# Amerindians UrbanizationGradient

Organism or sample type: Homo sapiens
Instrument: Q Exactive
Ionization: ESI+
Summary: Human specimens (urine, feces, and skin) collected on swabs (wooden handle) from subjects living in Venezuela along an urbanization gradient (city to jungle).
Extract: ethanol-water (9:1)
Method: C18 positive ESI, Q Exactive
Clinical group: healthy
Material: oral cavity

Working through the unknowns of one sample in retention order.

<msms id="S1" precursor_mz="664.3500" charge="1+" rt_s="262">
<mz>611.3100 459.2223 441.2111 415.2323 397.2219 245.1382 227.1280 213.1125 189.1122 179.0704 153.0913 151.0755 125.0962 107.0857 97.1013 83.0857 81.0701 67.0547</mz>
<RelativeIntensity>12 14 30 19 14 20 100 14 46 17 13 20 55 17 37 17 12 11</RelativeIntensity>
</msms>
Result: Peaks explained: 441.2111 C22H33O9+, 245.1382 C12H21O5+, 227.1280 C12H19O4+, 189.1122 C9H17O4+, 151.0755 C9H11O2+, 97.1013 C7H13+. Ion formula probably C31H54NO14+.

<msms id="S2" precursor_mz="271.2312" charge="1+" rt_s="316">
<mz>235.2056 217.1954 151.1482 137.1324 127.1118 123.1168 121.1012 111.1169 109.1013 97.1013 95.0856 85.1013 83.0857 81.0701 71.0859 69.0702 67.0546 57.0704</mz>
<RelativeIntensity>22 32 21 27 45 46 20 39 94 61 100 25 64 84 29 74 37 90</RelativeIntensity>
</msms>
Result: Low-mass fragments fit 69.0702 C5H9+, 67.0546 C5H7+, 57.0704 C4H9+.

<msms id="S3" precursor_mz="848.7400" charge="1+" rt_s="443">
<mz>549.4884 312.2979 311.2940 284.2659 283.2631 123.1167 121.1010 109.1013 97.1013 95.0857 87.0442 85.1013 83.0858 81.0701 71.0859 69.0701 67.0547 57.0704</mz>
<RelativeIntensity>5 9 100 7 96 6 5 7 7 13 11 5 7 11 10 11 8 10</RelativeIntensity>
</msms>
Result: Low-mass fragments fit 95.0857 C7H11+, 87.0442 C4H7O2+, 69.0701 C5H9+.

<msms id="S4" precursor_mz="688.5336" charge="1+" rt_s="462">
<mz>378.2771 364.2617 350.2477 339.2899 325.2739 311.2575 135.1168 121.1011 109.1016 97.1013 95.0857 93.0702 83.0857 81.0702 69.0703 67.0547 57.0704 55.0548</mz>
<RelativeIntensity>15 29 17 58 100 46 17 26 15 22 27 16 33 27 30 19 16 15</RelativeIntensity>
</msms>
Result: Low-mass fragments fit 83.0857 C6H11+, 81.0702 C6H9+, 69.0703 C5H9+. Tentative formulas, best first: C38H74NO9+ (score 0.31, explains 100%).
